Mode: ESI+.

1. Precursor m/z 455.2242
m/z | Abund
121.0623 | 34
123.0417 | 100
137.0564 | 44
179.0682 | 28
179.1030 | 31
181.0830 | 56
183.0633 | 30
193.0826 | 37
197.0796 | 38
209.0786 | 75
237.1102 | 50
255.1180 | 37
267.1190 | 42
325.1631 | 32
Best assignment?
Best ion formula, uncertain: C21H36NaO9+. A better scan would help confirm this. RT 672 s.
Assigned peaks: m/z 121.0623 C6H10NaO+ | m/z 183.0633 C7H12NaO4+ | m/z 267.1190 C12H20NaO5+

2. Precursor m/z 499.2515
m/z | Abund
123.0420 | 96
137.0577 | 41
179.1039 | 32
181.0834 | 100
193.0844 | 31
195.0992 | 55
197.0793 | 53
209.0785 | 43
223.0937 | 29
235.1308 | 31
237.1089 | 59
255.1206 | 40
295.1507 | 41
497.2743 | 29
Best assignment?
Best ion formula, uncertain: C23H40NaO10+. A better scan would help confirm this. RT 701 s.
Assigned peaks: m/z 179.1039 C9H16NaO2+ | m/z 223.0937 C10H16NaO4+ | m/z 295.1507 C14H24NaO5+

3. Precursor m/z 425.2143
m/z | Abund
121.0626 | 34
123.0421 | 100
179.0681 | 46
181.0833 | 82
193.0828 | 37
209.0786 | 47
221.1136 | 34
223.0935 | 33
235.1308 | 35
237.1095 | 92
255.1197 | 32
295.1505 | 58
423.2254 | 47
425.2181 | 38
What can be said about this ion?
Likely formula C20H34O8 ([M+Na]+, ion C20H34NaO8+). RT 664 s.
Assigned peaks: m/z 121.0626 C6H10NaO+ | m/z 223.0935 C10H16NaO4+ | m/z 295.1505 C14H24NaO5+ | m/z 425.2181 C20H34NaO8+ precursor

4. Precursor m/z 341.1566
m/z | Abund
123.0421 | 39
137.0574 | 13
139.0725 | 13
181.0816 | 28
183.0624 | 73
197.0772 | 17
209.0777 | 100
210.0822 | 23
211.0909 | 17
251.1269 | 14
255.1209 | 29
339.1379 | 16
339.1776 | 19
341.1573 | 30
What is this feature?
Best ion formula, uncertain: C15H26NaO7+. The call may need more than this one scan. RT 664 s.
Assigned peaks: m/z 139.0725 C6H12NaO2+ | m/z 183.0624 C7H12NaO4+ | m/z 341.1573 C15H26NaO7+ precursor

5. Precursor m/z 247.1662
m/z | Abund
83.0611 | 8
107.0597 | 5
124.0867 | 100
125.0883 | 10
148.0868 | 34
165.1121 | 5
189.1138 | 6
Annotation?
Best ion formula, uncertain: C12H19N6+. RT 681 s.
Assigned peaks: m/z 83.0611 C4H7N2+ | m/z 107.0597 C6H7N2+ | m/z 124.0867 C6H10N3+ | m/z 148.0868 C8H10N3+ (loss of C4H9N3) | m/z 189.1138 C10H13N4+ (loss of C2H6N2)

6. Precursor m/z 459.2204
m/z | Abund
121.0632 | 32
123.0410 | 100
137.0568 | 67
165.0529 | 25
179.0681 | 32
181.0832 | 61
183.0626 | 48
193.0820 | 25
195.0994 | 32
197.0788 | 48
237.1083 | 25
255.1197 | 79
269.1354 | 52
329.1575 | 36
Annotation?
Best ion formula, uncertain: C20H36NaO10+. This ion alone may not settle the call. RT 661 s.
Assigned peaks: m/z 121.0632 C6H10NaO+ | m/z 165.0529 C7H10NaO3+ | m/z 183.0626 C7H12NaO4+ | m/z 269.1354 C12H22NaO5+ | m/z 329.1575 C14H26NaO7+

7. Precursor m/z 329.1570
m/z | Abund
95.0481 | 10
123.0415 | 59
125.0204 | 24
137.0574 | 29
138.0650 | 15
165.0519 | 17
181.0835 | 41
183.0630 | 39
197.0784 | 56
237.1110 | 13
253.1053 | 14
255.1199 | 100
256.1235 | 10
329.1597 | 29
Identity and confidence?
Ranked ion formulas (unconfirmed): C14H26NaO7+, score 0.14. RT 649 s.

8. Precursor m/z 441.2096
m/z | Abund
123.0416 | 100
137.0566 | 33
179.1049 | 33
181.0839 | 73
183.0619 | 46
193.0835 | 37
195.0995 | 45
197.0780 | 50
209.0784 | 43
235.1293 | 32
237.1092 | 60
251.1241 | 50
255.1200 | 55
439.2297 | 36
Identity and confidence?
Likely formula C20H34O9 ([M+Na]+, ion C20H34NaO9+). A better scan would help confirm this. RT 697 s.
Assigned peaks: m/z 179.1049 C9H16NaO2+ | m/z 183.0619 C7H12NaO4+ | m/z 251.1241 C12H20NaO4+

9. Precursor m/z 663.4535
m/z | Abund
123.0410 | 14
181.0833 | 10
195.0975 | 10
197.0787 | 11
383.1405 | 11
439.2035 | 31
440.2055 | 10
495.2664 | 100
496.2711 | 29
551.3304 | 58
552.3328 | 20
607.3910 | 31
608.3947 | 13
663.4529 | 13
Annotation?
[M+H]+ of C42H63O4P, probably Tris(2,4-di-tert-butylphenyl)phosphate, CC(C)(C)c1ccc(OP(=O)(Oc2ccc(C(C)(C)C)cc2C(C)(C)C)Oc2ccc(C(C)(C)C)cc2C(C)(C)C)c(C(C)(C)C)c1. Likely class: Organic phosphoric acids and derivatives. RT 660 s.
Chance of each structure for C42H63O4P [M+H]+: Tris(2,4-di-tert-butylphenyl)phosphate, CC(C)(C)c1ccc(OP(=O)(Oc2ccc(C(C)(C)C)cc2C(C)(C)C)Oc2ccc(C(C)(C)C)cc2C(C)(C)C)c(C(C)(C)C)c1 (0.80) | other (0.20)
Assigned peaks: m/z 383.1405 C22H24O4P+ | m/z 439.2035 C26H32O4P+ | m/z 495.2664 C30H40O4P+ | m/z 551.3304 C34H48O4P+ | m/z 607.3910 C38H56O4P+ (loss of C4H8) | m/z 663.4529 C42H64O4P+ precursor

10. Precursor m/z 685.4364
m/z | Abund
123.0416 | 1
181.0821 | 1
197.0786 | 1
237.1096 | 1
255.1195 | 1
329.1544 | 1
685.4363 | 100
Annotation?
The ion is C42H63NaO4P+. This ion alone may not settle the call. RT 660 s.

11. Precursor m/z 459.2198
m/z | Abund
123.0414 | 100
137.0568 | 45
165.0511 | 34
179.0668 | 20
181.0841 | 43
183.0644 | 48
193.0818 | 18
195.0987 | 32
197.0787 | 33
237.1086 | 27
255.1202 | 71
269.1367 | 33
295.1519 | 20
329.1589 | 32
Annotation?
Best ion formula, uncertain: C20H36NaO10+. This ion alone may not settle the call. RT 691 s.
Assigned peaks: m/z 269.1367 C12H22NaO5+ | m/z 295.1519 C14H24NaO5+

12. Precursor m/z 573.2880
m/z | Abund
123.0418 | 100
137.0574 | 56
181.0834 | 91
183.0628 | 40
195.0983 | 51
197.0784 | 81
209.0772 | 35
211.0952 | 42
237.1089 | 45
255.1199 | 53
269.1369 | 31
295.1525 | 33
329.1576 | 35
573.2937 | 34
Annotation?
Ranked ion formulas (unconfirmed): C26H46NaO12+, score 0.13. RT 684 s.

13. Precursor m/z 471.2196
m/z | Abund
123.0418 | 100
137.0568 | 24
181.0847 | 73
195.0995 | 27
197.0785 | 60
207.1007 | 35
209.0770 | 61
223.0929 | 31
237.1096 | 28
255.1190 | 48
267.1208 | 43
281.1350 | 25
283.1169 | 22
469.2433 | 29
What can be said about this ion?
Unknown. RT 654 s.

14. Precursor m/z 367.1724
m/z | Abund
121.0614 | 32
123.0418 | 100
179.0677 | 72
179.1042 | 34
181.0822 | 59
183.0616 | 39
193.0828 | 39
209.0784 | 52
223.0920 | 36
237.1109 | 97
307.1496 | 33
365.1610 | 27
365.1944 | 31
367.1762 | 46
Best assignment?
Likely formula C17H28O7 ([M+Na]+, ion C17H28NaO7+). A better scan would help confirm this. RT 697 s.
Assigned peaks: m/z 121.0614 C6H10NaO+ | m/z 179.1042 C9H16NaO2+ | m/z 367.1762 C17H28NaO7+ precursor

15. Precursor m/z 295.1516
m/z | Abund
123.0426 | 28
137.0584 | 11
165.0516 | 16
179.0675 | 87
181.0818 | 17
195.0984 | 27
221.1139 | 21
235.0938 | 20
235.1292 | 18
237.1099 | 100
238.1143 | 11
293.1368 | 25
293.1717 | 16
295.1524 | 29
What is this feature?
Best ion formula, uncertain: C14H24NaO5+. RT 694 s.
Chance of each structure for C14H24O5 [M+Na]+: 1,2-bis[(4S)-2,2-dimethyl-1,3-dioxolan-4-yl]but-3-en-2-ol, C=CC(O)(CC1COC(C)(C)O1)C1COC(C)(C)O1 (0.16) | other (0.84)
Assigned peaks: m/z 165.0516 C7H10NaO3+ | m/z 221.1139 C11H18NaO3+ (loss of C3H6O2) | m/z 235.0938 C11H16NaO4+ (loss of C3H8O) | m/z 295.1524 C14H24NaO5+ precursor

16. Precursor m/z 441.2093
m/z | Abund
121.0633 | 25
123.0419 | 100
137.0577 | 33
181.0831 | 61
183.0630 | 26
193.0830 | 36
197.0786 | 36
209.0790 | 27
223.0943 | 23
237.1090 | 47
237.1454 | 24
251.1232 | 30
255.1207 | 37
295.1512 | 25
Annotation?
Likely formula C20H34O9 ([M+Na]+, ion C20H34NaO9+). A better scan would help confirm this. RT 666 s.
Assigned peaks: m/z 121.0633 C6H10NaO+ | m/z 183.0630 C7H12NaO4+ | m/z 223.0943 C10H16NaO4+ | m/z 237.1454 C12H22NaO3+ | m/z 295.1512 C14H24NaO5+

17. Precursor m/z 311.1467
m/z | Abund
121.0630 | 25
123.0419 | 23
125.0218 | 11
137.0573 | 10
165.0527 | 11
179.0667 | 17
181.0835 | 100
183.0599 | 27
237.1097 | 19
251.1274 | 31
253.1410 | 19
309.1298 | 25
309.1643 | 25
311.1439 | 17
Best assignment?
Best ion formula, uncertain: C14H24NaO6+. The call may need more than this one scan. RT 654 s.
Assigned peaks: m/z 121.0630 C6H10NaO+ | m/z 125.0218 C4H6NaO3+ | m/z 165.0527 C7H10NaO3+ | m/z 253.1410 C12H22NaO4+ (loss of C2H2O2) | m/z 311.1439 C14H24NaO6+ precursor

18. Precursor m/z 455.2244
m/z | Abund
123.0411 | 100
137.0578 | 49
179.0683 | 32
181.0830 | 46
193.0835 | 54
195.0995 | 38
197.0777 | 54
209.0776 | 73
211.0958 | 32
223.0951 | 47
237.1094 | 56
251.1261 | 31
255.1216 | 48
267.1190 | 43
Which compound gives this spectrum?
Likely formula C21H36O9 ([M+Na]+, ion C21H36NaO9+). A better scan would help confirm this. RT 703 s.
Assigned peaks: m/z 223.0951 C10H16NaO4+ | m/z 251.1261 C12H20NaO4+ | m/z 267.1190 C12H20NaO5+

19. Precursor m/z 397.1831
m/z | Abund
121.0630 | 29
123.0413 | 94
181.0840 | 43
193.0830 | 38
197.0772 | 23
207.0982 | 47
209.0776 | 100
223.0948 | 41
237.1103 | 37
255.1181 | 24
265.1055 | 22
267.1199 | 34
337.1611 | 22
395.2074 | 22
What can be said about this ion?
Likely formula C18H30O8 ([M+Na]+, ion C18H30NaO8+). A better scan would help confirm this. RT 691 s.
Assigned peaks: m/z 121.0630 C6H10NaO+ | m/z 207.0982 C10H16NaO3+ | m/z 223.0948 C10H16NaO4+ | m/z 265.1055 C12H18NaO5+ | m/z 267.1199 C12H20NaO5+ | m/z 337.1611 C16H26NaO6+ (loss of C2H4O2)

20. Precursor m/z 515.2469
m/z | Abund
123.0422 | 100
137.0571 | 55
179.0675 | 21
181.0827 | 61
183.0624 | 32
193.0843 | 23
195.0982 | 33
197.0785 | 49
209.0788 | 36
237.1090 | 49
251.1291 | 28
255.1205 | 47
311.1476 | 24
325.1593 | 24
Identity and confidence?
Best ion formula, uncertain: C21H35N6O9+. The call may need more than this one scan. RT 702 s.

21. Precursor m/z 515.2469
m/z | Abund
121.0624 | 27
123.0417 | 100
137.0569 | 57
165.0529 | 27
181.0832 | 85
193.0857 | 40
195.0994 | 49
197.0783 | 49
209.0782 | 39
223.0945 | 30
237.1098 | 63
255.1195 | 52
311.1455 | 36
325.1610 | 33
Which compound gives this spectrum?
Best ion formula, uncertain: C21H35N6O9+. The call may need more than this one scan. RT 669 s.

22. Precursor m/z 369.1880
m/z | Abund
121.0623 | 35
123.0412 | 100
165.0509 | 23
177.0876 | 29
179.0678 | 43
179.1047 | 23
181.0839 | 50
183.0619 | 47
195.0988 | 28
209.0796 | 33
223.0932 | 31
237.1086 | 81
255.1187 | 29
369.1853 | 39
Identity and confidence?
Ranked ion formulas (unconfirmed): C17H30NaO7+, score 0.14. RT 698 s.

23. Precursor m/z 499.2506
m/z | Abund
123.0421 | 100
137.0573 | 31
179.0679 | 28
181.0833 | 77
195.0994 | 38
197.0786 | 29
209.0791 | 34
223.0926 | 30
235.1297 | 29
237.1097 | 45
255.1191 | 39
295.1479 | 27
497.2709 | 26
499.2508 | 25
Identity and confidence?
Best ion formula, uncertain: C23H40NaO10+. A better scan would help confirm this. RT 668 s.

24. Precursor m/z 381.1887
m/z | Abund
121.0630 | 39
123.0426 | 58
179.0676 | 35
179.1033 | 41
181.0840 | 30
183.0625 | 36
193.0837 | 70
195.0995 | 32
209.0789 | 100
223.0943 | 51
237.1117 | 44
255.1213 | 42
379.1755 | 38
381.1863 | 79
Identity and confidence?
Likely formula C18H30O7 ([M+Na]+, ion C18H30NaO7+). A better scan would help confirm this. RT 683 s.
Assigned peaks: m/z 121.0630 C6H10NaO+ | m/z 179.1033 C9H16NaO2+ | m/z 183.0625 C7H12NaO4+ | m/z 223.0943 C10H16NaO4+ | m/z 381.1863 C18H30NaO7+ precursor

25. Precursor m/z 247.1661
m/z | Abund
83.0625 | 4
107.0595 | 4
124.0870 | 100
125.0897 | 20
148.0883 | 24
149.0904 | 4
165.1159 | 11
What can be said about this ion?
Best ion formula, uncertain: C12H19N6+. RT 648 s.
Assigned peaks: m/z 107.0595 C6H7N2+ | m/z 124.0870 C6H10N3+ | m/z 148.0883 C8H10N3+ (loss of C4H9N3)

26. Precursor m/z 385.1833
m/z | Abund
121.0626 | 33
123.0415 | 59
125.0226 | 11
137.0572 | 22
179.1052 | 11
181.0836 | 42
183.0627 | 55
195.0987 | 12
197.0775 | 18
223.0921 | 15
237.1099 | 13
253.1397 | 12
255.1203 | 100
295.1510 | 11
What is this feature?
Best ion formula, uncertain: C17H30NaO8+. RT 704 s.
Assigned peaks: m/z 121.0626 C6H10NaO+ | m/z 125.0226 C6H5O3+ | m/z 179.1052 C9H16NaO2+ | m/z 183.0627 C7H12NaO4+ | m/z 253.1397 C12H22NaO4+ | m/z 295.1510 C14H24NaO5+ (loss of C3H6O3)

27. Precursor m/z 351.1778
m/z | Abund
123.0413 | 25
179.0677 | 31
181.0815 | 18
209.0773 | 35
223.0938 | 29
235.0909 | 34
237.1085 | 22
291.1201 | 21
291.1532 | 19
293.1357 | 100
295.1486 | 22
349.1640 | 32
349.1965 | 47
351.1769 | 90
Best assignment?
Likely formula C17H28O6 ([M+Na]+, ion C17H28NaO6+). RT 678 s.
Assigned peaks: m/z 223.0938 C10H16NaO4+ | m/z 291.1201 C14H20NaO5+ (loss of C3H8O) | m/z 293.1357 C14H22NaO5+ (loss of C3H6O) | m/z 351.1769 C17H28NaO6+ precursor

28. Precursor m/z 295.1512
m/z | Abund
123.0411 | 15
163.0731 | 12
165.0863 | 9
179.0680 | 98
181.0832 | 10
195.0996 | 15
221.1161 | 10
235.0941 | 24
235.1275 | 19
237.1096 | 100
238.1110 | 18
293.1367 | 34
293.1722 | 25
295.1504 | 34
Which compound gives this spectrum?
Best ion formula, uncertain: C14H24NaO5+. RT 664 s.
Chance of each structure for C14H24O5 [M+Na]+: 1,2-bis[(4S)-2,2-dimethyl-1,3-dioxolan-4-yl]but-3-en-2-ol, C=CC(O)(CC1COC(C)(C)O1)C1COC(C)(C)O1 (0.16) | other (0.84)
Assigned peaks: m/z 163.0731 C8H12NaO2+ | m/z 235.0941 C11H16NaO4+ (loss of C3H8O) | m/z 295.1504 C14H24NaO5+ precursor

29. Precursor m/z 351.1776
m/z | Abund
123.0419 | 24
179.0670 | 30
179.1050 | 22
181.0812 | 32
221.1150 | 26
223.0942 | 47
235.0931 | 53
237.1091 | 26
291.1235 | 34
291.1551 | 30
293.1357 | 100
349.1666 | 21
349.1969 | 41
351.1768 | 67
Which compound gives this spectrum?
Likely formula C17H28O6 ([M+Na]+, ion C17H28NaO6+). RT 647 s.
Assigned peaks: m/z 179.1050 C9H16NaO2+ | m/z 221.1150 C11H18NaO3+ | m/z 223.0942 C10H16NaO4+ | m/z 235.0931 C11H16NaO4+ | m/z 291.1551 C15H24NaO4+ (loss of C2H4O2) | m/z 293.1357 C14H22NaO5+ (loss of C3H6O) | m/z 351.1768 C17H28NaO6+ precursor

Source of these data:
Organism or sample type: Ceratotherium simum simum
Acquired on: maXis
Preparation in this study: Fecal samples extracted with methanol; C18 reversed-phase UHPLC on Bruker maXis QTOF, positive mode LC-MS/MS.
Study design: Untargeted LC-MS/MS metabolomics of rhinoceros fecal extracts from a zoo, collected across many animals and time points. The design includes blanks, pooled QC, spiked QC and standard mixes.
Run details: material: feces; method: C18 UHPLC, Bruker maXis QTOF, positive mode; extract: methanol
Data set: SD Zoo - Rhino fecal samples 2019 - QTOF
Keywords: rhino, transition, fecal metabolome
Accession: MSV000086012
